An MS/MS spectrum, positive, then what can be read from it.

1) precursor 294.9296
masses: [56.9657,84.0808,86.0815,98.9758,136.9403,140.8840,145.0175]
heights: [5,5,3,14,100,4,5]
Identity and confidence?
Likely inorganic or metal-containing ion. Confidence 0.65. Collision energy 27.5.

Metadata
Source given for the study: Helianthus annuus
Acquired on: Q Exactive
Study: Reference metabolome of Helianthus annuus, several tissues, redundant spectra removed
